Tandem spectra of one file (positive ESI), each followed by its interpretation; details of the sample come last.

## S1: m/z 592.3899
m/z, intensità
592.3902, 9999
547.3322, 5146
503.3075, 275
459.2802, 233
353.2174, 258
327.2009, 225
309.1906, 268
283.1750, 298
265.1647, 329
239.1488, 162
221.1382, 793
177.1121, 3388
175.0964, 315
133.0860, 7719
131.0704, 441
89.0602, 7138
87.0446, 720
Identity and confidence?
Small ions: 131.0704 C6H11O3+, 89.0602 C4H9O2+, 87.0446 C4H7O2+. Commonly read as 89.0602 (polyethylene glycol unit), though other structures fit. tR 3.3 min.

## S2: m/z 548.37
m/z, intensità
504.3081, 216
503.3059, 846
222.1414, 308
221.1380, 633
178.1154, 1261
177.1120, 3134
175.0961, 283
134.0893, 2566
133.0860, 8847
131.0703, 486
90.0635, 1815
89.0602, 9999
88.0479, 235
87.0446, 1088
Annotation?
Small ions: 89.0602 C4H9O2+, 87.0446 C4H7O2+. Commonly read as 89.0602 (polyethylene glycol unit), though other structures fit. tR 3.3 min.

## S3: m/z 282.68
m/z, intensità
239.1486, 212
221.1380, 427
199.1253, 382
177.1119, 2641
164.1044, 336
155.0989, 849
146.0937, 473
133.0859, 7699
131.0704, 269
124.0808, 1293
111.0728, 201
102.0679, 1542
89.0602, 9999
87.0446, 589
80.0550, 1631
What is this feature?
Not annotated. tR 3.3 min.

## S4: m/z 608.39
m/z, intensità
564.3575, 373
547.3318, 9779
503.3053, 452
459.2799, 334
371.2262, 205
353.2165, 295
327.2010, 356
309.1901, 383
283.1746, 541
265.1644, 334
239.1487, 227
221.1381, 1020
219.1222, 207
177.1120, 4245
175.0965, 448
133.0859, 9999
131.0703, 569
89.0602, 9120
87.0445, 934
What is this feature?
Small ions: 89.0602 C4H9O2+, 87.0445 C4H7O2+. Commonly read as 89.0602 (polyethylene glycol unit), though other structures fit. tR 3.3 min.

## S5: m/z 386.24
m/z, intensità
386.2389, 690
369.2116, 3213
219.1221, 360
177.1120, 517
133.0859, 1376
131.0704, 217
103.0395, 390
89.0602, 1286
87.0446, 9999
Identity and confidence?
Small ions: 89.0602 C4H9O2+, 87.0446 C4H7O2+. tR 3.3 min.

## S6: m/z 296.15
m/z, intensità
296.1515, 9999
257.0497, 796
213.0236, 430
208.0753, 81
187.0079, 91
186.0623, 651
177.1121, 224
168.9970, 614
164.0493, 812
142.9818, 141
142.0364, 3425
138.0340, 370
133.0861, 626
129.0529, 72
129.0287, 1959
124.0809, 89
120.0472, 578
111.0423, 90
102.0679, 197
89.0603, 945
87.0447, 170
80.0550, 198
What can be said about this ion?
Small ions: 89.0603 C4H9O2+. Commonly read as 89.0603 (polyethylene glycol unit), though other structures fit. tR 3.3 min.

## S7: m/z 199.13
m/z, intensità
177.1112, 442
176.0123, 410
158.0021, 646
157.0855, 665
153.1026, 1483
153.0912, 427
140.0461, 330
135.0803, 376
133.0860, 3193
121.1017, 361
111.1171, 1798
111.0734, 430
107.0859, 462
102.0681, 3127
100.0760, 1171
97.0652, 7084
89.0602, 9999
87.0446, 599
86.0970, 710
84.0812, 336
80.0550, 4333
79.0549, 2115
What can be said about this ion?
Small ions: 153.1026 C8H13N2O+, 89.0602 C4H9O2+. Commonly read as 89.0602 (polyethylene glycol unit), though other structures fit. tR 3.3 min.

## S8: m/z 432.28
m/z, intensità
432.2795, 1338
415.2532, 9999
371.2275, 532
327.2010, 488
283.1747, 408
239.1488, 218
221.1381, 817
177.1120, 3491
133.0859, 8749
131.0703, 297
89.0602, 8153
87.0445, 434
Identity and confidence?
Small ions: 89.0602 C4H9O2+. Commonly read as 89.0602 (polyethylene glycol unit), though other structures fit. tR 3.3 min.

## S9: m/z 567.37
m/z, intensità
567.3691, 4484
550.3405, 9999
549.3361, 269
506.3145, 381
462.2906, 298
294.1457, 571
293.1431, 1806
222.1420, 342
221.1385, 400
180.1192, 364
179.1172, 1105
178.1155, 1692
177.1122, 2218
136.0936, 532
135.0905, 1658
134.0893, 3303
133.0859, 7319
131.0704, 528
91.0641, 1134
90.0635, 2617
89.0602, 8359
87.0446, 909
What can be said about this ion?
Small ions: 131.0704 C6H11O3+, 89.0602 C4H9O2+, 87.0446 C4H7O2+. Commonly read as 89.0602 (polyethylene glycol unit), though other structures fit. tR 3.3 min.

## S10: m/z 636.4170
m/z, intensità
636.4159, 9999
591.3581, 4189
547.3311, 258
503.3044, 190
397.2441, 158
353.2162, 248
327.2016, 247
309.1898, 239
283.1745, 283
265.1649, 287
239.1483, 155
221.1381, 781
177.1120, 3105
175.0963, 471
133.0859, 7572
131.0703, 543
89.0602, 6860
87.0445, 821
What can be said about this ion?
Small ions: 131.0703 C6H11O3+, 89.0602 C4H9O2+, 87.0445 C4H7O2+. Commonly read as 89.0602 (polyethylene glycol unit), though other structures fit. tR 3.4 min.

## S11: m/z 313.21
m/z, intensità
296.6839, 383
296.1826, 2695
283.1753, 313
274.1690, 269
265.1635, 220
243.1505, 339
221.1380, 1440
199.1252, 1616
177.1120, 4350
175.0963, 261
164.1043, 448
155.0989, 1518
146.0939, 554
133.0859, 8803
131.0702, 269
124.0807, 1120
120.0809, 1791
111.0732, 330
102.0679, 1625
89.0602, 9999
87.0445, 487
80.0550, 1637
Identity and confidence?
Small ions: 89.0602 C4H9O2+. Commonly read as 89.0602 (polyethylene glycol unit), though other structures fit. tR 3.4 min.

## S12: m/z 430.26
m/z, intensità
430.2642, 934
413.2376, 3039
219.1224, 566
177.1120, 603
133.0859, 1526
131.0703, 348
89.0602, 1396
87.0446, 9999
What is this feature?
Small ions: 89.0602 C4H9O2+, 87.0446 C4H7O2+. tR 3.4 min.

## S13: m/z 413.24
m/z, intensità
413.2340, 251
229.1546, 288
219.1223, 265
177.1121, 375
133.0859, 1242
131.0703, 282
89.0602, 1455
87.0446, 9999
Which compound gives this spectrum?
Small ions: 89.0602 C4H9O2+, 87.0446 C4H7O2+. tR 3.4 min.

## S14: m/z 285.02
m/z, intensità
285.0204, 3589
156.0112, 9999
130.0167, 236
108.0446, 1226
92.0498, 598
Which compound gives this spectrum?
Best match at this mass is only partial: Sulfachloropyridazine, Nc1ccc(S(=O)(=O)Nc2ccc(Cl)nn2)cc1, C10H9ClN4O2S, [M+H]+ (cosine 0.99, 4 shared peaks). tR 3.4 min.

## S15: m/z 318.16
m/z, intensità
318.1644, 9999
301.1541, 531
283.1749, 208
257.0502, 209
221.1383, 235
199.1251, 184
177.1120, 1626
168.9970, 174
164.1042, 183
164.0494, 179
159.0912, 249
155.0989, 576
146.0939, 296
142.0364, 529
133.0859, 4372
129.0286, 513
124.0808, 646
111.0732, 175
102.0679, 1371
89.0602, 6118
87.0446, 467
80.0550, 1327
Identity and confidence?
Small ions: 89.0602 C4H9O2+, 87.0446 C4H7O2+. Commonly read as 89.0602 (polyethylene glycol unit), though other structures fit. tR 3.4 min.

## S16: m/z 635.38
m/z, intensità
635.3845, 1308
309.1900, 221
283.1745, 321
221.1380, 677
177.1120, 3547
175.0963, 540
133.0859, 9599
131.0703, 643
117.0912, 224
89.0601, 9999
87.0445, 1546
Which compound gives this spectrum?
Small ions: 131.0703 C6H11O3+, 89.0601 C4H9O2+, 87.0445 C4H7O2+. Commonly read as 89.0601 (polyethylene glycol unit), though other structures fit. tR 3.4 min.

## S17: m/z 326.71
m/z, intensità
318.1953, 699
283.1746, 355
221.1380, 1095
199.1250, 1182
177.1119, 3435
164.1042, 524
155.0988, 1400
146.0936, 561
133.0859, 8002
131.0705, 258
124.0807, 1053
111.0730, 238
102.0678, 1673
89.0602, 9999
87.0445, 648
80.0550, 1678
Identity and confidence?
Small ions: 89.0602 C4H9O2+, 87.0445 C4H7O2+. Commonly read as 89.0602 (polyethylene glycol unit), though other structures fit. tR 3.4 min.

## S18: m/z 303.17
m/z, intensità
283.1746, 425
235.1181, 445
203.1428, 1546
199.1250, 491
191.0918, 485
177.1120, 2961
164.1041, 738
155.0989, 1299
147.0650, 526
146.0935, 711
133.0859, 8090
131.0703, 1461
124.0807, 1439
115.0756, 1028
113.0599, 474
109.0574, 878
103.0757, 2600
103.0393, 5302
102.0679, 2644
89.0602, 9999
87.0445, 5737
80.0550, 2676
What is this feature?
Small ions: 115.0756 C6H11O2+, 103.0757 C5H11O2+, 103.0393 C4H7O3+, 89.0602 C4H9O2+, 87.0445 C4H7O2+. Commonly read as 89.0602 (polyethylene glycol unit), though other structures fit. tR 3.4 min.

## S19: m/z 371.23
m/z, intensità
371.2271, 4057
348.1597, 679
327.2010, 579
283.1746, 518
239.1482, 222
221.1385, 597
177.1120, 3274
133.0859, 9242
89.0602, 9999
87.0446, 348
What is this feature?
Small ions: 89.0602 C4H9O2+. Commonly read as 89.0602 (polyethylene glycol unit), though other structures fit. tR 3.4 min.

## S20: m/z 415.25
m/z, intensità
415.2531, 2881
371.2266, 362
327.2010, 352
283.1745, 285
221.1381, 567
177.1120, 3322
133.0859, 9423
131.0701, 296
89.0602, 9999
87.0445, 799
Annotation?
Small ions: 89.0602 C4H9O2+, 87.0445 C4H7O2+. Commonly read as 89.0602 (polyethylene glycol unit), though other structures fit. tR 3.4 min.

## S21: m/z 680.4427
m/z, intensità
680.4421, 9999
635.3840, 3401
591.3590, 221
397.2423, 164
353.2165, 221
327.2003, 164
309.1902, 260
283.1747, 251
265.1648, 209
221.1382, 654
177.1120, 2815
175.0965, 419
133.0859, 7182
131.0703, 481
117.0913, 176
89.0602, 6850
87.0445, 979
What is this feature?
Small ions: 131.0703 C6H11O3+, 89.0602 C4H9O2+, 87.0445 C4H7O2+. Commonly read as 89.0602 (polyethylene glycol unit), though other structures fit. tR 3.4 min.

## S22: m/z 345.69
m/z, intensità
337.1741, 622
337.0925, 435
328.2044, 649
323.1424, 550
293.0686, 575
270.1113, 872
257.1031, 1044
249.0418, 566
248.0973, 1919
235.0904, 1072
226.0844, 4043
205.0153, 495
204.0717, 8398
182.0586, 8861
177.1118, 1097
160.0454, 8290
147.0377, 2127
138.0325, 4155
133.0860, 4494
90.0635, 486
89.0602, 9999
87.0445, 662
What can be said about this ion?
Small ions: 89.0602 C4H9O2+, 87.0445 C4H7O2+. Commonly read as 89.0602 (polyethylene glycol unit), though other structures fit. tR 3.5 min.

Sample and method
Source: Homo sapiens
MS platform: Q Exactive
Study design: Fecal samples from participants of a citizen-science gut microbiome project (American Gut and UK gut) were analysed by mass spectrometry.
Material: feces
Method: Q Exactive
Title: AMG SeedGrant
